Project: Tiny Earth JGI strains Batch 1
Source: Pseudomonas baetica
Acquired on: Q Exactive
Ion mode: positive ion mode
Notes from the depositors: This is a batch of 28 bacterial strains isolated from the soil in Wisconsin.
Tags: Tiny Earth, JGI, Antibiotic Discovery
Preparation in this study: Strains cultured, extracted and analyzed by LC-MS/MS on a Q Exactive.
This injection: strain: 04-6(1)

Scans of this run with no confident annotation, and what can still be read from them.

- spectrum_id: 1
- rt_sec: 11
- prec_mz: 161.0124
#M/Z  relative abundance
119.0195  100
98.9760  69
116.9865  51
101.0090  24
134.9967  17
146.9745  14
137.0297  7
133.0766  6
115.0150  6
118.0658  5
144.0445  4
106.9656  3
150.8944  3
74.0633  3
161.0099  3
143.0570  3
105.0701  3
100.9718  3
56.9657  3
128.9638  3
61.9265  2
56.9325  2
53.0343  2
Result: Likely magnesium adduct ion: MgC4H9O3S+.

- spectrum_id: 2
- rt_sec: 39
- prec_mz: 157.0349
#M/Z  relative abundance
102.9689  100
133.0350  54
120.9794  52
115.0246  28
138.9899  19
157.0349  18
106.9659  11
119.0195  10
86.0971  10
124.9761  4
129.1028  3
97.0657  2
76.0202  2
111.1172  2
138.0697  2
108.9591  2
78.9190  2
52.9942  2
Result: Mass differences fit C2H2O to 115.0246. No formula scored well. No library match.

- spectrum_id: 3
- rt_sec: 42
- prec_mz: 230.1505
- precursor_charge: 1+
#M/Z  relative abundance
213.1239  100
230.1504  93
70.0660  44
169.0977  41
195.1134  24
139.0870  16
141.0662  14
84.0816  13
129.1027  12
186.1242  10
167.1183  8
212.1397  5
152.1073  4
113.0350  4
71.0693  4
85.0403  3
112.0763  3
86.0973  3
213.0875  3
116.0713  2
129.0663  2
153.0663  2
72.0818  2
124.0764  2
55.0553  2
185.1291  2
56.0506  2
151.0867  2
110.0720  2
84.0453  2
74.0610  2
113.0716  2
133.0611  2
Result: Mass differences fit NH3 to 213.1239, H2O + NH3 to 195.1134, C3H9NO2 to 139.0870. Fragments: 213.1239 C10H17N2O3+, 70.0660 C4H8N+. C10H20N3O3+; most likely C10H19N3O3 as [M+H]+. No structure assigned.
Ranked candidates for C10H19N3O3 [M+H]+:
CC(O)C1NC(=O)C(CCCCN)NC1=O (in silico), p=0.13
other, p=0.87

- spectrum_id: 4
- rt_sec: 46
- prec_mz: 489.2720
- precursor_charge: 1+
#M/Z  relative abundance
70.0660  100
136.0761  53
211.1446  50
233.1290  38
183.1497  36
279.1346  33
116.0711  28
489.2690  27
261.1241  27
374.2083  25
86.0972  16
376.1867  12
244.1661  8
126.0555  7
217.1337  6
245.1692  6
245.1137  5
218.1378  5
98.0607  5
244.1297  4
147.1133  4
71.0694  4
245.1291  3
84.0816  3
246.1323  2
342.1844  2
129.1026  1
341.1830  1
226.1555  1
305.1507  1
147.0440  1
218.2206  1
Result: Tentatively CC(C)CC(N)C(=O)N1CCCC1C(=O)NC(Cc1ccc(O)cc1)C(=O)N1CCCC1C(=O)O or a related isomer (C25H36N4O6, [M+H]+). Class: Polypeptides.
Ranked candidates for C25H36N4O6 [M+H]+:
CC(C)CC(N)C(=O)N1CCCC1C(=O)NC(Cc1ccc(O)cc1)C(=O)N1CCCC1C(=O)O, p=0.67
CCC(C)C(N)C(=O)N1CCCC1C(=O)NC(Cc1ccc(O)cc1)C(=O)N1CCCC1C(=O)O (in silico), p=0.04
other, p=0.29

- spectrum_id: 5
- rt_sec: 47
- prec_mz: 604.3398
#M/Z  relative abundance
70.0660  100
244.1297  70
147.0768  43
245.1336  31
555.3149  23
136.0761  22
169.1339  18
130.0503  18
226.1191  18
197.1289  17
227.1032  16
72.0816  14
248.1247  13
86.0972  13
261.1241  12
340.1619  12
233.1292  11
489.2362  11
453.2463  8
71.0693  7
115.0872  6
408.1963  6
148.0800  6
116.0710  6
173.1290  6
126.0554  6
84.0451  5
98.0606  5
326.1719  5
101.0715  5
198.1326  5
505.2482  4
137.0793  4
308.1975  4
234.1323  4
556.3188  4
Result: Small ions: 173.1290 C8H17N2O2+, 169.1339 C9H17N2O+, 147.0768 C5H11N2O3+, 136.0761 C8H10NO+, 130.0503 C5H8NO3+, 116.0710 C5H10NO2+, 115.0872 C5H11N2O+, 86.0972 C5H12N+. No formula scored well. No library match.

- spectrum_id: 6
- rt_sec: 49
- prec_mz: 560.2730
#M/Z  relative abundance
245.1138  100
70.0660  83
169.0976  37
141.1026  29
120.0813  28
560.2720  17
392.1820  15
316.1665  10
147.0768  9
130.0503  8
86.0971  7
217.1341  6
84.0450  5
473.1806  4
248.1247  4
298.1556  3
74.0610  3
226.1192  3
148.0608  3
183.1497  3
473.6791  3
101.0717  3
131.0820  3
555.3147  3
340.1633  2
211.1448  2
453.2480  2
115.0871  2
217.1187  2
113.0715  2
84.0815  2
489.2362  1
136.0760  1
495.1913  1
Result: Fragments: 245.1138 C10H17N2O5+, 70.0660 C4H8N+. Tentatively CC(N)C(=O)N1CCCC1C(=O)NC(Cc1ccccc1)C(=O)N1CCCC1C(=O)NC(CCC(=O)O)C(=O)O or a related isomer (C27H37N5O8, [M+H]+). Class: Polypeptides.
Ranked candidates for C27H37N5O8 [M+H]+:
CC(N)C(=O)N1CCCC1C(=O)NC(Cc1ccccc1)C(=O)N1CCCC1C(=O)NC(CCC(=O)O)C(=O)O, p=0.45
other, p=0.55

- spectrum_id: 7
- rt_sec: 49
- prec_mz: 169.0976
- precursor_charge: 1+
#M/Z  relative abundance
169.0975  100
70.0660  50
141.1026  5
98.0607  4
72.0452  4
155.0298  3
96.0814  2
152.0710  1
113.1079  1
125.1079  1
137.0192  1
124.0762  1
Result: Mass differences fit CO to 141.1026. Main product ions: 141.1026 C7H13N2O+, 70.0660 C4H8N+. Likely Cyclo(-Ala-Pro), CC1N=C(O)C2CCCN2C1=O (C8H12N2O2, [M+H]+). Class: Carboxylic acids and derivatives.
Ranked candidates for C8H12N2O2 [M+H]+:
Cyclo(-Ala-Pro), CC1N=C(O)C2CCCN2C1=O, p=0.71
other, p=0.29

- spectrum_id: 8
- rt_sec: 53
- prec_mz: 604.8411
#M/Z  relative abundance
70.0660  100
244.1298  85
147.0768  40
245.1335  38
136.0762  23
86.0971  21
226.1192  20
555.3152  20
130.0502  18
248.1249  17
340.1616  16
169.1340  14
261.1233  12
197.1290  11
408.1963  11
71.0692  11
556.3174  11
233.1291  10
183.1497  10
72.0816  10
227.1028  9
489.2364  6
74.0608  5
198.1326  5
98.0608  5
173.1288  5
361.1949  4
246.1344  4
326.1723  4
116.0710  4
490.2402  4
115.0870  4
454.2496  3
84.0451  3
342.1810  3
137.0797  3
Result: Small ions: 169.1340 C9H17N2O+, 147.0768 C5H11N2O3+, 136.0762 C8H10NO+, 130.0502 C5H8NO3+, 86.0971 C5H12N+, 74.0608 C3H8NO+. No formula scored well. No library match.

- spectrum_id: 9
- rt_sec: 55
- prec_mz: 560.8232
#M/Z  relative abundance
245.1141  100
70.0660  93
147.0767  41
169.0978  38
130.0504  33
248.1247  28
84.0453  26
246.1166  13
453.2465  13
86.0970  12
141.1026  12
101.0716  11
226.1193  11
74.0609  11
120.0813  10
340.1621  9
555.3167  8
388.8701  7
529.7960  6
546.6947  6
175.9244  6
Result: Small ions: 169.0978 C8H13N2O2+, 147.0767 C5H11N2O3+, 141.1026 C7H13N2O+, 130.0504 C5H8NO3+, 120.0813 C8H10N+, 101.0716 C4H9N2O+, 86.0970 C5H12N+. No formula scored well. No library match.

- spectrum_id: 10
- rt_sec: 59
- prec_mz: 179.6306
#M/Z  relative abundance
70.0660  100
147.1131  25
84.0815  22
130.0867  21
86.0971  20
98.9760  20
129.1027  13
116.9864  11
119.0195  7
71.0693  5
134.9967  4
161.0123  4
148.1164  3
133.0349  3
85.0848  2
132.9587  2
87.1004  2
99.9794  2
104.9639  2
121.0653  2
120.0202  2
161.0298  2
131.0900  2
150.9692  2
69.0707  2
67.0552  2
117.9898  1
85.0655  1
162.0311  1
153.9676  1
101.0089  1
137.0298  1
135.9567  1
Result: No formula scored well. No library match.

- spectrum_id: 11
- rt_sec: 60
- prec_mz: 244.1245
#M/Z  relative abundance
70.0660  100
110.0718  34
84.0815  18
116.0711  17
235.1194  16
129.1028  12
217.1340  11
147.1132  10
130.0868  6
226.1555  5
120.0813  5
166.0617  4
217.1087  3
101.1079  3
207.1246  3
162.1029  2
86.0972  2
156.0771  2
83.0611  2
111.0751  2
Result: Small ions: 129.1028 C6H13N2O+, 110.0718 C5H8N3+. No formula scored well. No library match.

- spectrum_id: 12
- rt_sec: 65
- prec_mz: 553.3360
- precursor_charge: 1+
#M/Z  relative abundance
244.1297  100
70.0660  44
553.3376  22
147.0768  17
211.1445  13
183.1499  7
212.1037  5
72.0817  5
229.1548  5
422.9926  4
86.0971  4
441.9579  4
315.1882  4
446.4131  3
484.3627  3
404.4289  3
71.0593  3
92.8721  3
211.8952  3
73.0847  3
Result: Fragment formulas: 244.1297 C10H18N3O4+, 70.0660 C4H8N+. Tentatively CC(C)CC(N)C(=O)N1CCCC1C(=O)NC(C(=O)N1CCCC1C(=O)NC(CCC(N)=O)C(=O)O)C(C)C or a related isomer (C26H44N6O7, [M+H]+).
Ranked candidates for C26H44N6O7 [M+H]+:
CC(C)CC(N)C(=O)N1CCCC1C(=O)NC(C(=O)N1CCCC1C(=O)NC(CCC(N)=O)C(=O)O)C(C)C, p=0.32
other, p=0.68

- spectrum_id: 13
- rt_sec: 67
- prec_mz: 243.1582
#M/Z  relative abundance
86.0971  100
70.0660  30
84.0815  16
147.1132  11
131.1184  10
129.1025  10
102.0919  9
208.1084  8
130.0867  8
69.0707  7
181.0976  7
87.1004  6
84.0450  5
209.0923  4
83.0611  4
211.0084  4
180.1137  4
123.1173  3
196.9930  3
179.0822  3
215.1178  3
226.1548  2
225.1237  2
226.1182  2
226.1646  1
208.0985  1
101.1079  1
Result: Small ions: 86.0971 C5H12N+, 84.0815 C5H10N+. No formula scored well. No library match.

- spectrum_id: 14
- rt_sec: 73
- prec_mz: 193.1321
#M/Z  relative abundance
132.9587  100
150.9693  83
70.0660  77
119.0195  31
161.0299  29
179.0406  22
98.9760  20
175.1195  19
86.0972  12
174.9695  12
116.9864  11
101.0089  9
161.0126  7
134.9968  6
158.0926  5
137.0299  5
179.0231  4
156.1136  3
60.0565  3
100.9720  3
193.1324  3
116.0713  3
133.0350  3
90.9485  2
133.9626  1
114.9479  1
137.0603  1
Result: Small ions: 86.0972 C5H12N+. No formula scored well. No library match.

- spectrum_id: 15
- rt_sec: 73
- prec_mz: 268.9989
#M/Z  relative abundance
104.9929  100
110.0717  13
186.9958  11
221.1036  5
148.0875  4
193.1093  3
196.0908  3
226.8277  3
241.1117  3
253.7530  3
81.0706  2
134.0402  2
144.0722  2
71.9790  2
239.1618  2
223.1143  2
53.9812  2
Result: Likely salt cluster ion: C6H9O6Na4+.

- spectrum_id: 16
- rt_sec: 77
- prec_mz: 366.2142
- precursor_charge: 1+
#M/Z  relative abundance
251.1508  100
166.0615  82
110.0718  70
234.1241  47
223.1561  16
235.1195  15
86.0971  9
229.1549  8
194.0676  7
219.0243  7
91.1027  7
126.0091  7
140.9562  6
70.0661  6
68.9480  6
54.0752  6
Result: Tentatively CC(C)CC(N)C(=O)NC(Cc1cnc[nH]1)C(=O)N1CCCC1C(=O)O or a related isomer (C17H27N5O4, [M+H]+).
Ranked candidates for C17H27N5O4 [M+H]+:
CC(C)CC(N)C(=O)NC(Cc1cnc[nH]1)C(=O)N1CCCC1C(=O)O, p=0.33
CCC(C)C(N)C(=O)NC(Cc1cnc[nH]1)C(=O)N1CCCC1C(=O)O, p=0.17
other, p=0.50
